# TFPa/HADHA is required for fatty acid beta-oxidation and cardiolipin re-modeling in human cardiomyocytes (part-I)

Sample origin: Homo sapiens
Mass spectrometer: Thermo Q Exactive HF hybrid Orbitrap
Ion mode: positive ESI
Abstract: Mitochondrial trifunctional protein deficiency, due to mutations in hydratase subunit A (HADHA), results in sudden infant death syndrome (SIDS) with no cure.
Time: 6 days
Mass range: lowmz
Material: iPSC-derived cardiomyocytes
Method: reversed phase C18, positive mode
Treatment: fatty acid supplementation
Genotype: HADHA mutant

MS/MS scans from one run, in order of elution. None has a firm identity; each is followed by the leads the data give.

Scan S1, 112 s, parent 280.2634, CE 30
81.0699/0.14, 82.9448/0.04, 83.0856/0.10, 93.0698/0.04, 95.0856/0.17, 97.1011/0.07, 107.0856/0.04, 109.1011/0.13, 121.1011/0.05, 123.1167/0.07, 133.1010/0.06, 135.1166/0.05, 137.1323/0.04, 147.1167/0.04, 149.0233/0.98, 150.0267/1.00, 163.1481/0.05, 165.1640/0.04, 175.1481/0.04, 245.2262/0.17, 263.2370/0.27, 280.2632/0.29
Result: Tentative composition C18H34NO+. Much of the strong signal is not assigned to this ion. The spectrum may be mixed.

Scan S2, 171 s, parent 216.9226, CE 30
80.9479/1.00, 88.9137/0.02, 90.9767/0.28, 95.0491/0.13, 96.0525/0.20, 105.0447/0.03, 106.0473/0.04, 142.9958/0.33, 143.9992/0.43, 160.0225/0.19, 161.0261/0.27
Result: Reads as salt cluster ion (C2O2ClF3Na3+).

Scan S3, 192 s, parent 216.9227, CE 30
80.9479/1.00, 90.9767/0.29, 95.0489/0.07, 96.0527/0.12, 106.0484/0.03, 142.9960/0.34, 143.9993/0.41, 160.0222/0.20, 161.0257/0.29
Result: Reads as salt cluster ion (C2O2ClF3Na3+).

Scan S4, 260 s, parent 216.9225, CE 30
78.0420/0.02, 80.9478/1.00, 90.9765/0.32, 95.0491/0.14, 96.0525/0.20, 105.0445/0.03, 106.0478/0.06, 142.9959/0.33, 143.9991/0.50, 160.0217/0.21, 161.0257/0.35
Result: Reads as salt cluster ion (C2O2ClF3Na3+).

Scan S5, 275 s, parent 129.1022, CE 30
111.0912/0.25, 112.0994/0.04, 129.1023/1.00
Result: Likely formula C6H12N2O ([M+H]+, ion C6H13N2O+).
Annotated peaks: 111.0912: C6H11N2+ loss of H2O; 129.1023: C6H13N2O+ (precursor)

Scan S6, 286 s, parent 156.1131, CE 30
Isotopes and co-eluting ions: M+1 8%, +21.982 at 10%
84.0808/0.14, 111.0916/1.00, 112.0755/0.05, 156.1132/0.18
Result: Likely formula C7H13N3O ([M+H]+, ion C7H14N3O+). Likely class: Carboxylic acids and derivatives.
Annotated peaks: 84.0808: C5H10N+ loss of C2H4N2O; 111.0916: C6H11N2+ loss of CH3NO; 112.0755: C6H10NO+ loss of CH4N2; 156.1132: C7H14N3O+ (precursor)

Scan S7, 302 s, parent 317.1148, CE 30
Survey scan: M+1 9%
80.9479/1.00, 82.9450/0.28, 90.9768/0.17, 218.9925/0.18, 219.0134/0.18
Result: Composition C16H22KO4+; not identified further. Another ion of the same compound would help confirm this. Much of the strong signal is not assigned to this ion.

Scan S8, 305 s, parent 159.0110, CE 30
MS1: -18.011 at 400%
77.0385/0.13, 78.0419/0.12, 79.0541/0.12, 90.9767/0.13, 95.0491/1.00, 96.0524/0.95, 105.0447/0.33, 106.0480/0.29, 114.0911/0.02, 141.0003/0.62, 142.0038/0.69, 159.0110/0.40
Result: [M+H]+ of C6H6O3S: Benzenesulfonic acid, O=S(=O)(O)c1ccccc1. Much of the strong signal is not assigned to this ion.

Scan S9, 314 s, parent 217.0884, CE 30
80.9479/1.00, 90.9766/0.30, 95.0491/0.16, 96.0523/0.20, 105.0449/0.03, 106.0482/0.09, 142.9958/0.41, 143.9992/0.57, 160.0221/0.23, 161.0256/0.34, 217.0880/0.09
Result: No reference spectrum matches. No confident formula. Losses from the precursor: C4H8 to 161.0256. Fragments with one fitting formula: 95.0491 C6H7O+.

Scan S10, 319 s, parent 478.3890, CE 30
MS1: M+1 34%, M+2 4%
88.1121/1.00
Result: Composition C29H52NO4+; not identified further. Likely class: Steroids and steroid derivatives.
Annotated peaks: 88.1121: C5H14N+

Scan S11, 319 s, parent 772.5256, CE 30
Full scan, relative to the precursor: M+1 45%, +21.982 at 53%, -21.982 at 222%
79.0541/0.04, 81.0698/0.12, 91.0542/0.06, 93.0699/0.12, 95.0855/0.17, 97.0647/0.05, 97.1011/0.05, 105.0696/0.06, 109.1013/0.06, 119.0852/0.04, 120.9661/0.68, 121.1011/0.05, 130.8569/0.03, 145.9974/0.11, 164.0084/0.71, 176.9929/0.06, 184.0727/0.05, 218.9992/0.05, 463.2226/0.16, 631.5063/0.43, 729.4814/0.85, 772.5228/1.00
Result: Tentative composition C43H76NNaO7P+. Likely class: Glycerophospholipids. Another ion of the same compound would help confirm this.
Annotated peaks: 79.0541: C6H7+; 81.0698: C6H9+; 91.0542: C7H7+; 93.0699: C7H9+; 95.0855: C7H11+; 97.0647: C6H9O+; 97.1011: C7H13+; 105.0696: C8H9+; 109.1013: C8H13+; 119.0852: C9H11+; 121.1011: C9H13+; 145.9974: C2H6NNaO3P+; 164.0084: C2H8NNaO4P+; 176.9929: C3H7NaO5P+; 463.2226: C23H37NaO6P+; 729.4814: C41H71NaO7P+ loss of C2H5N; 772.5228: C43H76NNaO7P+ (precursor)

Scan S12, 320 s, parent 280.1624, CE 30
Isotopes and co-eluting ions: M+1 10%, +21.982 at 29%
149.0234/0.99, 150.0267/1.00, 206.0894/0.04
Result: Composition C16H23O4+; not identified further. What was isolated is the M+1 isotope of that ion.

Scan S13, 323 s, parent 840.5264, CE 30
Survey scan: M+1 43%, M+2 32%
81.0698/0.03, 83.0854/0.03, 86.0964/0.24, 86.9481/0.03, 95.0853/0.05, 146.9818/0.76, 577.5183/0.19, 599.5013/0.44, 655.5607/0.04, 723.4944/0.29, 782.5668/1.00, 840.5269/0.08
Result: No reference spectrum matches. No confident formula. Fragments with one fitting formula: 95.0853 C7H11+, 86.0964 C5H12N+.

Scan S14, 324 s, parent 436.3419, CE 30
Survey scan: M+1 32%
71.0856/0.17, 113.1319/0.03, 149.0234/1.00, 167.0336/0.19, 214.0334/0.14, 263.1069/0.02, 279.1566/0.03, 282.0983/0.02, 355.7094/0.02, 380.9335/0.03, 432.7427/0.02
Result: Likely formula C26H42O4 ([M+NH4]+, ion C26H46NO4+). Likely class: Benzene and substituted derivatives.
Annotated peaks: 71.0856: C5H11+; 149.0234: C8H5O3+; 167.0336: C8H7O4+
Structure candidates for C26H42O4 [M+NH4]+, most likely first: Dinonyl phthalate, CCCCCCCCCOC(=O)c1ccccc1C(=O)OCCCCCCCCC 11%; Octyl decyl phthalate, CCCCCCCCCCOC(=O)c1ccccc1C(=O)OCCCCCCCC 5%; 1-O-heptyl 2-O-undecyl benzene-1,2-dicarboxylate, CCCCCCCCCCCOC(=O)c1ccccc1C(=O)OCCCCCCC 4%; bis(2-ethylheptyl) benzene-1,2-dicarboxylate, CCCCCC(CC)COC(=O)c1ccccc1C(=O)OCC(CC)CCCCC 3%; something else 77%

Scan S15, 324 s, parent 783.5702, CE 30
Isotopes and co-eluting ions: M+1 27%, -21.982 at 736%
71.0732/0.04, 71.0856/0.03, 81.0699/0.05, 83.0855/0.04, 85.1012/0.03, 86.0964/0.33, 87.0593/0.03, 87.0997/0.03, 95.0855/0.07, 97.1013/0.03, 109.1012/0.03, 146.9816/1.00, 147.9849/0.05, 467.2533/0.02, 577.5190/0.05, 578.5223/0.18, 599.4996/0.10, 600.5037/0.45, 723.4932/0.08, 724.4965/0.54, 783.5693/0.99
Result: Likely the lipid PC 34:1 (C42H82NO8P, [M+Na]+). What was isolated is the M+1 isotope of that ion.

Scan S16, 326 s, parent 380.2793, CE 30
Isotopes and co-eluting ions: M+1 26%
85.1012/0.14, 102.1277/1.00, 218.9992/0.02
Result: Tentative composition C22H38NO4+.
Annotated peaks: 85.1012: C6H13+; 102.1277: C6H16N+

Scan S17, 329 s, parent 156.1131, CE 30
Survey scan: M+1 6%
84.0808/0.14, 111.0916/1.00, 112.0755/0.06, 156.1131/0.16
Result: Likely formula C7H13N3O ([M+H]+, ion C7H14N3O+). Likely class: Carboxylic acids and derivatives.
Annotated peaks: 84.0808: C5H10N+ loss of C2H4N2O; 111.0916: C6H11N2+ loss of CH3NO; 112.0755: C6H10NO+ loss of CH4N2; 156.1131: C7H14N3O+ (precursor)

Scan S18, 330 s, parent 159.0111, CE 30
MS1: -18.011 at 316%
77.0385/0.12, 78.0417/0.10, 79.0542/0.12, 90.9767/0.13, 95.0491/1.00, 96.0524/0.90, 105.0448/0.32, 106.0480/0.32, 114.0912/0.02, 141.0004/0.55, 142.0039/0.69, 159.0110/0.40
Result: [M+H]+ of C6H6O3S: Benzenesulfonic acid, O=S(=O)(O)c1ccccc1. Much of the strong signal is not assigned to this ion.

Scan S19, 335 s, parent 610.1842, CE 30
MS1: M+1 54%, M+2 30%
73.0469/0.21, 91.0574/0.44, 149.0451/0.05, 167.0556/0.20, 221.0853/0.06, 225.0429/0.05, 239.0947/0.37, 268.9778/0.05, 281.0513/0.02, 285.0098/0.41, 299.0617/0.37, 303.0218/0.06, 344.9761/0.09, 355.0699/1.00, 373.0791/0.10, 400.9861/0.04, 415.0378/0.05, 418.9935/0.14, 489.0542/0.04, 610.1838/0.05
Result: Likely siloxane background ion.

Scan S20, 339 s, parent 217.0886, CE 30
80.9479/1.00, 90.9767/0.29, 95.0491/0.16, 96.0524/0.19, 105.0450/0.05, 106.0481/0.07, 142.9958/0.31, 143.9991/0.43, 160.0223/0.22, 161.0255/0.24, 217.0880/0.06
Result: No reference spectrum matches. No confident formula. Fragments with one fitting formula: 95.0491 C6H7O+. The spectrum may be mixed.

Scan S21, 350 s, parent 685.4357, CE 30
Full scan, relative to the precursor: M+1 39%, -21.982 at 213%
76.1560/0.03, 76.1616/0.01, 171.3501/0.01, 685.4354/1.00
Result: Tentative composition C42H63NaO4P+. Another ion of the same compound would help confirm this.

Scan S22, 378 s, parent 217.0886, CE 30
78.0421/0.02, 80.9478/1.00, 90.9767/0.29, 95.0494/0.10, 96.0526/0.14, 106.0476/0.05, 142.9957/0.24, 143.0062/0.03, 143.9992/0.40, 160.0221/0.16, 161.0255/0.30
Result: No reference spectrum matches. No confident formula. Fragments with one fitting formula: 95.0494 C6H7O+. The spectrum may be mixed.
